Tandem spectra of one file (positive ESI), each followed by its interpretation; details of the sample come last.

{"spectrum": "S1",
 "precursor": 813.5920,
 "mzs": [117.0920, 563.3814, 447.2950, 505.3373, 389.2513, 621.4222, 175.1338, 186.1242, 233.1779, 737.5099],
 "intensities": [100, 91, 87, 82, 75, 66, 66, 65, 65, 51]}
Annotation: No confident match or formula. tR 590 s.

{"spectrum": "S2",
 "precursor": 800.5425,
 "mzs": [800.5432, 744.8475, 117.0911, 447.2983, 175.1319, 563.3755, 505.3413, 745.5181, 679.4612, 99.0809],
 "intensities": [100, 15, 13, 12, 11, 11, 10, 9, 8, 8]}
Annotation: Fragments with one fitting formula: 117.0911 C6H13O2+. tR 597 s.

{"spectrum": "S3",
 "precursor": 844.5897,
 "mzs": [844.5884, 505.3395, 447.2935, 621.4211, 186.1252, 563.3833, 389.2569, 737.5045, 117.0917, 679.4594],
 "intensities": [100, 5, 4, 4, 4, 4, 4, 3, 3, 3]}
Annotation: Not annotated. tR 602 s.

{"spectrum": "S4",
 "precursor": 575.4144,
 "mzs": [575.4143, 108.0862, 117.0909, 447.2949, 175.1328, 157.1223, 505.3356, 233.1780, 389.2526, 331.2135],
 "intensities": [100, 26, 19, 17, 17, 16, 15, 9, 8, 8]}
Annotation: Fragments with one fitting formula: 157.1223 C9H17O2+, 117.0909 C6H13O2+. tR 616 s.

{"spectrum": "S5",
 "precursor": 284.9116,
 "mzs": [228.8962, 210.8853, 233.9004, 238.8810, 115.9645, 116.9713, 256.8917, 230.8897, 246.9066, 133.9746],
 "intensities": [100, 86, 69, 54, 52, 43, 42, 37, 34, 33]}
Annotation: Likely inorganic or metal-containing ion. Confidence 0.80. tR 621 s.

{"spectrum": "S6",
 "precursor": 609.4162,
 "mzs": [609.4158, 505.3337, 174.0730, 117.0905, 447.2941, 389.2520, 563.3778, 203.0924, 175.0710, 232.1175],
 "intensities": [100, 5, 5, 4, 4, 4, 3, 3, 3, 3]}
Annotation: Fragments with one fitting formula: 117.0905 C6H13O2+. tR 627 s.

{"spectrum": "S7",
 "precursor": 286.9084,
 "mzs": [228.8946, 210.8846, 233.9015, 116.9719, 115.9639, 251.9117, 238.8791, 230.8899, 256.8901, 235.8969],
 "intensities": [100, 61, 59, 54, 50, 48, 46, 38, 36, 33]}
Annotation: Likely inorganic or metal-containing ion. Confidence 0.80. tR 633 s.

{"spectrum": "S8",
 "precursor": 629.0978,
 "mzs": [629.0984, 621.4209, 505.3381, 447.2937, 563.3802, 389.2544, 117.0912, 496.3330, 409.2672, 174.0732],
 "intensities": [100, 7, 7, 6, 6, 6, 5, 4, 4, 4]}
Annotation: Fragments with one fitting formula: 117.0912 C6H13O2+. tR 646 s.

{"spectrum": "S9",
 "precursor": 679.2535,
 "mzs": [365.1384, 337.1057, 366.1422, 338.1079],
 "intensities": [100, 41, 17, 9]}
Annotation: Formula candidates: C28H43N2O17+ 0.12. tR 649 s.

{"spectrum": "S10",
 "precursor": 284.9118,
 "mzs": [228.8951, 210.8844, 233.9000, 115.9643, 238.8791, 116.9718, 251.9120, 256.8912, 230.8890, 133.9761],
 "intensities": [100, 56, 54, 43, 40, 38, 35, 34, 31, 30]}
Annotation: Likely inorganic or metal-containing ion. Confidence 0.80. tR 653 s.

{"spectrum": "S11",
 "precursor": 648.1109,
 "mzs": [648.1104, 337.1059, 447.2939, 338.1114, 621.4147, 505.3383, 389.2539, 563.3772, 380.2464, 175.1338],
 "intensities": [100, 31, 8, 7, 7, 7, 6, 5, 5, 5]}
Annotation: Unassigned. tR 653 s.

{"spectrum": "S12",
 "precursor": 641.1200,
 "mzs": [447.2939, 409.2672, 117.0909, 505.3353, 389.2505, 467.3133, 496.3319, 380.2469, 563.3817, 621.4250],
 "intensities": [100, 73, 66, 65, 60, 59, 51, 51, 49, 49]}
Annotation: Fragments with one fitting formula: 117.0909 C6H13O2+. tR 660 s.

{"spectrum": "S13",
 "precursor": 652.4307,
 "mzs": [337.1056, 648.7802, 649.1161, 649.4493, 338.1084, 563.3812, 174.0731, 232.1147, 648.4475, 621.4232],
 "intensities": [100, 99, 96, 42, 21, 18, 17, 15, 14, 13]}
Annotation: Unassigned. tR 662 s.

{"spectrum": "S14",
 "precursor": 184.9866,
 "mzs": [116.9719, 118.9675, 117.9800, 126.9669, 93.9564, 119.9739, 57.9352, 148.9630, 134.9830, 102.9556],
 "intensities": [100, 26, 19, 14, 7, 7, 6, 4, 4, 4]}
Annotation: Likely inorganic or metal-containing ion. Confidence 0.80. tR 665 s.

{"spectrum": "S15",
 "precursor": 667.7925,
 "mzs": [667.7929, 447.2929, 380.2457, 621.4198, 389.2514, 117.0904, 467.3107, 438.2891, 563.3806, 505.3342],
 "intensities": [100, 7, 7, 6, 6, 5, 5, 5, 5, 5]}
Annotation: Fragments with one fitting formula: 117.0904 C6H13O2+. tR 671 s.

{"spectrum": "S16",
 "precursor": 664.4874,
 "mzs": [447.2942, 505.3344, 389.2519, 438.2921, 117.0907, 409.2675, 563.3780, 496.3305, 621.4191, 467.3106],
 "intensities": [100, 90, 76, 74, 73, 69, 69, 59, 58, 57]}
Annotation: Fragments with one fitting formula: 117.0907 C6H13O2+. tR 673 s.

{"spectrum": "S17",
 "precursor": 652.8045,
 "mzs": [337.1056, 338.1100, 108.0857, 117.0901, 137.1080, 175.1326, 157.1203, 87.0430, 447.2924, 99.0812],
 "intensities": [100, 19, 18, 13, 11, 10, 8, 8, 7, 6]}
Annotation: Fragments with one fitting formula: 87.0430 C4H7O2+. tR 674 s.

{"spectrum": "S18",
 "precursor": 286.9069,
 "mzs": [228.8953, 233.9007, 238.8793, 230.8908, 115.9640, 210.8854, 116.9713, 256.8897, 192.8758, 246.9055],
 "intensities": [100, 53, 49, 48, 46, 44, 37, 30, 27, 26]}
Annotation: Likely inorganic or metal-containing ion. Confidence 0.80. tR 677 s.

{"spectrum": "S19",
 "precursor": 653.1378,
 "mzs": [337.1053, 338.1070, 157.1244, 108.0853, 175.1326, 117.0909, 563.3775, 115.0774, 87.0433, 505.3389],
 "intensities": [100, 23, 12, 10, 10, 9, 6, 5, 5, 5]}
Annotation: Formula candidates: C34H25N2O12+ 0.10. Fragments with one fitting formula: 117.0909 C6H13O2+, 87.0433 C4H7O2+. tR 681 s.

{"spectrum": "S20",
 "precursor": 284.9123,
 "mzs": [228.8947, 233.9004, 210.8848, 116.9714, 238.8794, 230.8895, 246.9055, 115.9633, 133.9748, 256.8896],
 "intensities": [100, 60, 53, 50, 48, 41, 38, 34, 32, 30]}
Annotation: Likely inorganic or metal-containing ion. Confidence 0.80. tR 682 s.

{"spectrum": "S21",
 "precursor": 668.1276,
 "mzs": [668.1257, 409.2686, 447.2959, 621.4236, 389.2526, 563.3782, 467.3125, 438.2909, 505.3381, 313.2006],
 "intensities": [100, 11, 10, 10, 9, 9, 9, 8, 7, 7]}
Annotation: Unassigned. tR 684 s.

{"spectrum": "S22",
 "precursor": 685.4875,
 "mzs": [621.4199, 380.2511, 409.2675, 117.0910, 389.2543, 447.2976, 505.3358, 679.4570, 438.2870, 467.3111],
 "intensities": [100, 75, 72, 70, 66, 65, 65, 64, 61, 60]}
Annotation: Fragments with one fitting formula: 117.0910 C6H13O2+. tR 687 s.

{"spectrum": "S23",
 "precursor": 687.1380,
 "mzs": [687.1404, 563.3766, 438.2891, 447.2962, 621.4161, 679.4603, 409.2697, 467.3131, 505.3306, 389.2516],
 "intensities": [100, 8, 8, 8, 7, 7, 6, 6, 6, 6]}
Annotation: No annotation. tR 688 s.

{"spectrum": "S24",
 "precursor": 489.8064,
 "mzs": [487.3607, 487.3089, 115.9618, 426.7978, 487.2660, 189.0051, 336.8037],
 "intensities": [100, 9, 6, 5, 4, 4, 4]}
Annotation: Likely inorganic or metal-containing ion. Confidence 0.80. tR 691 s.

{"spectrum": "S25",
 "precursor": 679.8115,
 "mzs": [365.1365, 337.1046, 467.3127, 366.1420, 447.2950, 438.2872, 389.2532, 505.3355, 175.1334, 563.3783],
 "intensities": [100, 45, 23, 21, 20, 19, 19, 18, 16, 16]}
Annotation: No annotation. tR 693 s.

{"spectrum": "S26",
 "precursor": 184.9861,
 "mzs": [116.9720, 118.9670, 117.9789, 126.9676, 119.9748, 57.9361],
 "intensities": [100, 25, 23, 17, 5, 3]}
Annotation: Likely inorganic or metal-containing ion. Confidence 0.80. tR 696 s.

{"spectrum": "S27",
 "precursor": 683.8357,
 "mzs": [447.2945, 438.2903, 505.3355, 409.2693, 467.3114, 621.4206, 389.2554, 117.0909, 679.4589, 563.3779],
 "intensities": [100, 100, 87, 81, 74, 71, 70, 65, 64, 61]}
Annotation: Fragments with one fitting formula: 117.0909 C6H13O2+. tR 696 s.

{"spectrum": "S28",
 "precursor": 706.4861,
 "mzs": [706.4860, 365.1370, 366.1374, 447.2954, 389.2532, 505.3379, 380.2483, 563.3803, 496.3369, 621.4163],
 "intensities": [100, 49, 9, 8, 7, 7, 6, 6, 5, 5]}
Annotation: Unknown. tR 706 s.

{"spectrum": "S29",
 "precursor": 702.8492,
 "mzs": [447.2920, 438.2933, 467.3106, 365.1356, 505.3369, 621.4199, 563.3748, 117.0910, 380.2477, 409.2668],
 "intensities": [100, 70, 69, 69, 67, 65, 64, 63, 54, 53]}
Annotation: Fragments with one fitting formula: 117.0910 C6H13O2+. tR 712 s.

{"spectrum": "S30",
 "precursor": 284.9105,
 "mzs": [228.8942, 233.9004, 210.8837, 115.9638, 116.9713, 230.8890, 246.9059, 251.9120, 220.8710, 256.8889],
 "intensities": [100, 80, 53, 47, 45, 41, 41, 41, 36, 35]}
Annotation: Likely inorganic or metal-containing ion. Confidence 0.80. tR 715 s.

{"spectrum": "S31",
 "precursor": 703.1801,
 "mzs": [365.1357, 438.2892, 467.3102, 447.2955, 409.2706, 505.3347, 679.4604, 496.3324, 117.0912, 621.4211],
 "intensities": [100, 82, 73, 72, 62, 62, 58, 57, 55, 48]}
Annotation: No annotation. tR 717 s.

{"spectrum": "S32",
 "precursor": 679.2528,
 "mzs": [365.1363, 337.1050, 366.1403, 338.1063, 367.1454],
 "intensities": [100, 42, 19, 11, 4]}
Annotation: Formula candidates: C40H39O10+ 0.51. If right, neutral C40H38O10, [M+H]+. Assuming C40H39O10+: assigned ions: 365.1363 C22H21O5+, 337.1050 C20H17O5+. tR 723 s.

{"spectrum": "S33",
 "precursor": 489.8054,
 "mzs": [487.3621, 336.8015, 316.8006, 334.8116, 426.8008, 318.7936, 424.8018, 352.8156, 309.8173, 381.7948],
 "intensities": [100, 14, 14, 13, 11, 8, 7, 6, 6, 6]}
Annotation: Likely inorganic or metal-containing ion. Confidence 0.80. tR 724 s.

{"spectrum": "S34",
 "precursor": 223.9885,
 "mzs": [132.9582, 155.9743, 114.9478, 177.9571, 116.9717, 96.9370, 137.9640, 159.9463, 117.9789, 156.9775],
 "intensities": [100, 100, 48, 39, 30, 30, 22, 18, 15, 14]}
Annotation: Likely inorganic or metal-containing ion. Confidence 0.80. tR 729 s.

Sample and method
Organism or sample type: Homo sapiens
MS platform: maXis
Study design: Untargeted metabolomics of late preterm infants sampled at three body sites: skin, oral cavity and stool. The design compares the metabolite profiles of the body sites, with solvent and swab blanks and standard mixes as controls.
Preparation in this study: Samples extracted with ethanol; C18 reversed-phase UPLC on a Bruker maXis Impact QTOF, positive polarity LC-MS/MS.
Clinical group: healthy late preterm infant
Method: C18 RP-UPLC maXis Impact positive mode
Material: oral cavity swab
